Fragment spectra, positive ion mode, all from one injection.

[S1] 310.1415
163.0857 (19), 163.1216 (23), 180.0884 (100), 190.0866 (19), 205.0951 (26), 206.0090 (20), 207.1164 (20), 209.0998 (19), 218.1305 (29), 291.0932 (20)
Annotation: Not annotated. It comes off at 2.5 min.

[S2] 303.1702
80.0618 (9), 103.0555 (18), 105.0694 (100, C8H9+ (loss of C9H14N2O3)), 110.0616 (8), 150.1000 (8), 170.0851 (8), 175.1223 (8, C11H15N2+ (loss of C6H8O3)), 181.0984 (10, C9H13N2O2+ (loss of C8H10O)), 199.0848 (7), 303.1690 (17, precursor)
Annotation: Likely formula C17H22N2O3 ([M+H]+, ion C17H23N2O3+). (p = 0.83). It comes off at 2.5 min.

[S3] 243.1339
95.0628 (26), 133.0766 (30, C8H9N2+ (loss of C3H10O4)), 136.0986 (29, C8H12N2+•), 137.0724 (58), 152.0934 (100, C8H12N2O+•), 153.0993 (37), 165.1029 (61, C9H13N2O+ (loss of C2H6O3)), 179.1191 (29, C10H15N2O+ (loss of CH2O2 + H2O)), 207.1135 (33, C11H15N2O2+ (loss of 2 H2O)), 243.1343 (36, precursor)
Annotation: Tentative composition C11H19N2O4+. A better scan would help confirm this. (p = 0.79). It comes off at 2.5 min.

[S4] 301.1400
119.0373 (24, C7H5NO+•), 121.0628 (21), 134.0604 (27, C8H8NO+ (loss of C5H13NO5)), 136.0631 (100, C7H8N2O+•), 137.0652 (50), 177.1011 (21, C10H13N2O+ (loss of C3H8O5)), 209.1281 (25, C11H17N2O2+ (loss of C2H4O4)), 225.1044 (23), 253.1576 (32), 299.1590 (70)
Annotation: The ion is C13H21N2O6+. A better scan would help confirm this. (p = 0.91). It comes off at 2.6 min.

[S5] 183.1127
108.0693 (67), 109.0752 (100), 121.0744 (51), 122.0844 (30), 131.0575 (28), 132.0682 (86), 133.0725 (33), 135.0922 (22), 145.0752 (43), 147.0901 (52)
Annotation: The ion is C9H15N2O2+. A better scan would help confirm this. It comes off at 2.6 min.

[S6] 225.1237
119.0745 (7), 121.0617 (7, C3H9N2O3+ (loss of C8H8)), 132.0690 (11, C8H8N2+•), 136.0717 (9), 144.0786 (7), 159.0934 (7), 161.1075 (100, C10H13N2+ (loss of CH2O2 + H2O)), 162.1091 (12), 207.1143 (40, C11H15N2O2+ (loss of H2O)), 208.1176 (12)
Annotation: Likely formula C11H16N2O3 ([M+H]+, ion C11H17N2O3+). (p = 0.87). It comes off at 2.7 min.

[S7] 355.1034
89.0373 (5, C7H5+), 107.0504 (5), 117.0323 (6, C8H5O+), 118.0645 (4), 135.0431 (19, C8H7O2+), 145.0283 (17, C9H5O2+), 146.0326 (6), 163.0390 (100, C9H7O3+ (loss of C7H12O6)), 164.0413 (7), 275.1055 (3)
Annotation: The ion is C16H19O9+. A better scan would help confirm this. (p = 0.97). It comes off at 2.7 min.

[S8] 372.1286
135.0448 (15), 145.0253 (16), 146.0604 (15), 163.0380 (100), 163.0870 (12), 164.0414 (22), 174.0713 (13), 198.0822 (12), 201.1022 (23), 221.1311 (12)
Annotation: The ion is C16H22NO9+. A better scan would help confirm this. It comes off at 2.8 min.

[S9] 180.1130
107.0607 (28, C6H7N2+ (loss of C3H7NO)), 108.0808 (9, C7H10N+ (loss of C2H4N2O)), 120.0674 (11, C7H8N2+•), 121.0761 (14, C7H9N2+ (loss of C2H5NO)), 122.0808 (9), 133.0764 (10, C8H9N2+ (loss of CH5NO)), 134.0782 (7), 135.0919 (100, C8H11N2+ (loss of CH3NO)), 136.0971 (31), 163.0870 (21, C9H11N2O+ (loss of NH3))
Annotation: Likely formula C9H13N3O ([M+H]+, ion C9H14N3O+). Class: Diazines. (p = 0.79). It comes off at 2.9 min.

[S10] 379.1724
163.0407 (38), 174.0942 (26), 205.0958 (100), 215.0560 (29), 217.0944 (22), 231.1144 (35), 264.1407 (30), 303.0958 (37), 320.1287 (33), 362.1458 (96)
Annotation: Mass differences fit NH3 to 362.1458. Formula candidates: C16H31N2O4S2+ (86% of fragment height). It comes off at 3.0 min.

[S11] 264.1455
120.0419 (15, C5H4N4+•), 120.0820 (25), 135.0553 (32, C7H7N2O+ (loss of C5H11N3O)), 144.0835 (14), 148.0759 (19, C9H10NO+ (loss of C3H8N4O)), 163.0503 (100, C8H7N2O2+ (loss of C4H11N3)), 164.0528 (18), 177.1015 (15, C10H13N2O+ (loss of C2H5N3O)), 205.0970 (81, C11H13N2O2+ (loss of CH5N3)), 264.1459 (16, precursor)
Annotation: Tentative composition C12H18N5O2+. (p = 0.66). It comes off at 3.0 min.

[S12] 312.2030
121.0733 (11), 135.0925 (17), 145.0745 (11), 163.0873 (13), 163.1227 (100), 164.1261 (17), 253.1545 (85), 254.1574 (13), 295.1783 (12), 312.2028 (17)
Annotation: Fragments with one fitting formula: 163.1227 C10H15N2+. Formula candidates: C14H26N5O3+ (76% of fragment height). It comes off at 3.0 min.

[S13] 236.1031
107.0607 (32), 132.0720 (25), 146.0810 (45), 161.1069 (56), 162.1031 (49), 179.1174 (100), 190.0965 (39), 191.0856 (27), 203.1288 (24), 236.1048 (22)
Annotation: The ion is C11H14N3O3+. A better scan would help confirm this. It comes off at 3.0 min.

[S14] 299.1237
148.0737 (47), 151.0884 (30), 166.0891 (31), 175.0857 (36, C10H11N2O+ (loss of C3H8O5)), 178.0862 (33, C10H12NO2+ (loss of C3H7NO4)), 194.0822 (100, C10H12NO3+ (loss of C3H7NO3)), 195.0862 (31), 209.0919 (33, C10H13N2O3+ (loss of C3H6O3)), 222.0770 (70, C11H12NO4+ (loss of C2H7NO2)), 264.0883 (29, C13H14NO5+ (loss of H2O + NH3))
Annotation: Tentative composition C13H19N2O6+. (p = 0.68). It comes off at 3.0 min.

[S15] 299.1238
150.0535 (18), 160.0400 (26, C9H6NO2+ (loss of C4H13NO4)), 175.0882 (16), 176.0726 (19), 178.0854 (49, C10H12NO2+ (loss of C3H7NO4)), 194.0811 (100, C10H12NO3+ (loss of C3H7NO3)), 204.0646 (18, C11H10NO3+ (loss of C2H9NO3)), 221.0937 (17, C11H13N2O3+ (loss of C2H6O3)), 222.0765 (40, C11H12NO4+ (loss of C2H7NO2)), 246.0772 (25, C13H12NO4+ (loss of 2 H2O + NH3))
Annotation: Tentative composition C13H19N2O6+. (p = 0.81). It comes off at 3.1 min.

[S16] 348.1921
121.0649 (49, C8H9O+), 136.0805 (12), 185.1094 (13), 193.0961 (41, C10H13N2O2+ (loss of C8H13NO2)), 211.1079 (51, C10H15N2O3+ (loss of C8H11NO)), 212.1092 (17), 228.1331 (14, C10H18N3O3+ (loss of C8H8O)), 331.1629 (100, C18H23N2O4+ (loss of NH3)), 332.1764 (11), 348.1930 (53, precursor)
Annotation: Tentative composition C18H26N3O4+. (p = 0.84). It comes off at 3.1 min.

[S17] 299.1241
160.0750 (29, C10H10NO+ (loss of C3H9NO5)), 166.0860 (20, C9H12NO2+ (loss of C4H7NO4)), 176.0694 (19, C10H10NO2+ (loss of C3H9NO4)), 178.0865 (48, C10H12NO2+ (loss of C3H7NO4)), 194.0809 (100, C10H12NO3+ (loss of C3H7NO3)), 204.0649 (19, C11H10NO3+ (loss of C2H9NO3)), 221.0909 (25, C11H13N2O3+ (loss of C2H6O3)), 222.0760 (67, C11H12NO4+ (loss of C2H7NO2)), 246.0757 (31, C13H12NO4+ (loss of 2 H2O + NH3)), 264.0861 (26, C13H14NO5+ (loss of H2O + NH3))
Annotation: Tentative composition C13H19N2O6+. (p = 0.81). It comes off at 3.1 min.

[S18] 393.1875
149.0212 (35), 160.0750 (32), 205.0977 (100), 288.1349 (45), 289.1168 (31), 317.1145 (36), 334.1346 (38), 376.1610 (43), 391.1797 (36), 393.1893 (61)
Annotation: Mass differences fit NH3 to 376.1610. It comes off at 3.2 min.

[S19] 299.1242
148.0748 (24, C9H10NO+ (loss of C4H9NO5)), 166.0857 (25, C9H12NO2+ (loss of C4H7NO4)), 176.0708 (22, C10H10NO2+ (loss of C3H9NO4)), 178.0859 (50, C10H12NO2+ (loss of C3H7NO4)), 194.0807 (100, C10H12NO3+ (loss of C3H7NO3)), 221.0911 (24, C11H13N2O3+ (loss of C2H6O3)), 222.0768 (47, C11H12NO4+ (loss of C2H7NO2)), 236.0919 (21, C12H14NO4+ (loss of CH5NO2)), 246.0768 (32, C13H12NO4+ (loss of 2 H2O + NH3)), 264.0863 (22, C13H14NO5+ (loss of H2O + NH3))
Annotation: Tentative composition C13H19N2O6+. (p = 0.81). It comes off at 3.2 min.

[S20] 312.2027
162.1154 (25, C10H14N2+•), 163.1225 (72, C10H15N2+ (loss of C4H11N3O3)), 175.1233 (23, C11H15N2+ (loss of C3H11N3O3)), 189.1359 (20), 217.1342 (48, C13H17N2O+ (loss of CH9N3O2)), 222.1708 (20, C11H20N5+ (loss of C3H6O3)), 235.1448 (36, C13H19N2O2+ (loss of CH7N3O)), 253.1555 (100, C13H21N2O3+ (loss of CH5N3)), 260.1397 (23), 312.2014 (35, precursor)
Annotation: Tentative composition C14H26N5O3+. (p = 0.59). It comes off at 3.2 min.

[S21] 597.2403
178.0848 (18), 221.0922 (32, C11H13N2O3+), 222.0749 (100), 223.0800 (16), 236.0927 (13, C12H14NO4+), 239.1037 (87, C11H15N2O4+), 246.0770 (32, C13H12NO4+), 263.1026 (13, C13H15N2O4+), 264.0882 (81, C13H14NO5+), 299.1251 (42, C13H19N2O6+)
Annotation: Tentative composition C26H37N4O12+. (p = 0.86). It comes off at 3.2 min.

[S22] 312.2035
162.1145 (16, C10H14N2+•), 163.1233 (65, C10H15N2+ (loss of C4H11N3O3)), 175.1229 (21, C11H15N2+ (loss of C3H11N3O3)), 189.1382 (15, C12H17N2+ (loss of C2H9N3O3)), 217.1341 (42, C13H17N2O+ (loss of CH9N3O2)), 222.1717 (17, C11H20N5+ (loss of C3H6O3)), 235.1447 (37, C13H19N2O2+ (loss of CH7N3O)), 253.1553 (100, C13H21N2O3+ (loss of CH5N3)), 260.1404 (23), 312.2033 (26, precursor)
Annotation: Tentative composition C14H26N5O3+. (p = 0.59). It comes off at 3.3 min.

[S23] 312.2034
162.1146 (16, C10H14N2+•), 163.1230 (66, C10H15N2+ (loss of C4H11N3O3)), 175.1237 (21, C11H15N2+ (loss of C3H11N3O3)), 205.1358 (15), 217.1346 (36, C13H17N2O+ (loss of CH9N3O2)), 235.1438 (35, C13H19N2O2+ (loss of CH7N3O)), 253.1550 (100, C13H21N2O3+ (loss of CH5N3)), 254.1582 (15), 260.1400 (24), 312.2028 (24, precursor)
Annotation: Tentative composition C14H26N5O3+. (p = 0.59). It comes off at 3.3 min.

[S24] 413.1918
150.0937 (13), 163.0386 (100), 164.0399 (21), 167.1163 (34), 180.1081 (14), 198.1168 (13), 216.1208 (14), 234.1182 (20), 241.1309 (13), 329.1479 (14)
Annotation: Tentative composition C19H29N2O8+. A better scan would help confirm this. It comes off at 3.3 min.

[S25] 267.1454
120.0786 (50), 121.0833 (28), 122.0610 (38, C7H8NO+ (loss of C5H11N3O2)), 122.0968 (100, C8H12N+ (loss of C4H7N3O3)), 164.1189 (28, C9H14N3+ (loss of C3H5NO3)), 165.1031 (27, C9H13N2O+ (loss of C3H6N2O2)), 166.0864 (68, C9H12NO2+ (loss of C3H7N3O)), 181.1437 (24, C9H17N4+ (loss of C3H2O3)), 208.1062 (38), 225.1343 (27, C10H17N4O2+ (loss of C2H2O))
Annotation: Likely formula C12H18N4O3 ([M+H]+, ion C12H19N4O3+). A better scan would help confirm this. (p = 0.72). It comes off at 3.3 min.

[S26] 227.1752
94.0663 (20, C6H8N+ (loss of C6H15NO2)), 96.0681 (27), 109.0782 (21), 135.0904 (47), 136.0929 (16), 153.1023 (100, C8H13N2O+ (loss of C4H10O)), 154.1041 (26), 165.1041 (15), 209.1640 (44, C12H21N2O+ (loss of H2O)), 227.1764 (52, precursor)
Annotation: Likely formula C12H22N2O2 ([M+H]+, ion C12H23N2O2+). A better scan would help confirm this. (p = 0.75). It comes off at 3.4 min.

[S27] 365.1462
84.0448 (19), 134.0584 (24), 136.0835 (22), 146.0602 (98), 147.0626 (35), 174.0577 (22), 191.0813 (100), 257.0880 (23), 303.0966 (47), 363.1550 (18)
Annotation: Fragments with one fitting formula: 84.0448 C4H6NO+. Possible markers: 84.0448 (glutamate or glutamine fragment). It comes off at 3.4 min.

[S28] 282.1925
149.1067 (17, C9H13N2+ (loss of C4H11N3O2)), 161.1073 (33, C10H13N2+ (loss of C3H11N3O2)), 187.1232 (24, C12H15N2+ (loss of CH9N3O2)), 205.1342 (77, C12H17N2O+ (loss of CH7N3O)), 206.1387 (16), 223.1441 (100, C12H19N2O2+ (loss of CH5N3)), 224.1459 (18), 247.1548 (15, C13H19N4O+ (loss of H2O + NH3)), 248.1409 (17), 282.1915 (20, precursor)
Annotation: Tentative composition C13H24N5O2+. (p = 0.65). It comes off at 3.4 min.

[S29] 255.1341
120.0803 (90, C8H10N+ (loss of C4H9NO4)), 133.0727 (61), 145.0760 (100, C9H9N2+ (loss of C3H10O4)), 146.0837 (82, C9H10N2+•), 147.0920 (77, C9H11N2+ (loss of C3H8O4)), 163.0837 (39), 173.1036 (39), 177.1024 (57, C10H13N2O+ (loss of C2H6O3)), 201.1025 (40, C12H13N2O+ (loss of 3 H2O)), 219.1109 (47)
Annotation: Tentative composition C12H19N2O4+. A better scan would help confirm this. (p = 0.70). It comes off at 3.5 min.

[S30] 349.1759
174.0947 (30), 201.1040 (37), 203.0783 (33), 245.1284 (39, C14H17N2O2+ (loss of C4H8O3)), 247.1075 (33, C13H15N2O3+ (loss of C5H10O2)), 263.1364 (33), 293.1125 (32, C14H17N2O5+ (loss of C4H8)), 331.1668 (41, C18H23N2O4+ (loss of H2O)), 347.1648 (32), 349.1746 (100, precursor)
Annotation: Tentative composition C18H25N2O5+. (p = 0.58). It comes off at 3.5 min.
Possible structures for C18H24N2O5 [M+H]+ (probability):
CC(=O)Nc1ccc(C2OCC(=O)N(C3CCOCC3)C2CO)cc1 (15%)
Funebrine, CC1OC(=O)C(N=Cc2ccc(CO)n2C2C(=O)OC(C)C2C)C1C (4%)
not listed (81%)

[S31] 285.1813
107.0606 (15, C6H7N2+ (loss of C8H18O4)), 133.0762 (38, C8H9N2+ (loss of C6H16O4)), 135.0556 (16, C7H7N2O+ (loss of C7H18O3)), 151.0869 (56, C8H11N2O+ (loss of C6H14O3)), 175.0871 (35), 193.0970 (100), 211.1067 (36, C10H15N2O3+ (loss of C4H10O)), 249.1604 (35, C14H21N2O2+ (loss of 2 H2O)), 267.1704 (60, C14H23N2O3+ (loss of H2O)), 285.1812 (78, precursor)
Annotation: Tentative composition C14H25N2O4+. (p = 0.70). It comes off at 3.5 min.

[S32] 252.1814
133.0767 (24, C8H9N2+ (loss of C4H13N3O)), 145.0762 (29, C9H9N2+ (loss of C3H13N3O)), 147.0908 (32, C9H11N2+ (loss of C3H11N3O)), 159.0911 (27, C10H11N2+ (loss of C2H11N3O)), 163.1238 (100, C10H15N2+ (loss of C2H7N3O)), 187.0853 (52), 189.1014 (22), 193.1340 (58, C11H17N2O+ (loss of CH5N3)), 217.0993 (21), 233.1273 (22)
Annotation: Likely formula C12H21N5O ([M+H]+, ion C12H22N5O+). A better scan would help confirm this. (p = 0.86). It comes off at 3.6 min.

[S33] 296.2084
162.1151 (13, C10H14N2+•), 175.1239 (12, C11H15N2+ (loss of C3H11N3O2)), 201.1384 (15, C13H17N2+ (loss of CH9N3O2)), 219.1489 (61, C13H19N2O+ (loss of CH7N3O)), 220.1535 (9), 237.1602 (100, C13H21N2O2+ (loss of CH5N3)), 238.1632 (15), 262.1557 (14), 279.1799 (9, C14H23N4O2+ (loss of NH3)), 296.2078 (19, precursor)
Annotation: Tentative composition C14H26N5O2+. (p = 0.51). It comes off at 3.8 min.

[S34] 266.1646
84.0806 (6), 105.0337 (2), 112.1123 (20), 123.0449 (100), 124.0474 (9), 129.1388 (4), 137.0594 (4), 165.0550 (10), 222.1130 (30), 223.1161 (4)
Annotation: Fragments with one fitting formula: 112.1123 C7H14N+, 84.0806 C5H10N+. It comes off at 3.8 min.

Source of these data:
Organism or sample type: Solanum tuberosum
Mass spectrometer: maXis Impact
Study design: Metabolites of potato tubers were profiled by C18 LC-MS/MS in positive mode. Six potato types with white, red or purple flesh were compared after six processing methods (raw, baked, fried, chipped, microwaved, steamed), with three replicates each.
Strain: All Red
Treatment: Fries
Flesh color: Red
Method: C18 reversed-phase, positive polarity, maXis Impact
Material: potato tuber
Study: Potato Metabolites - C18-LC-MS/MS - Positive Polarity
Keywords: Potato metabolites
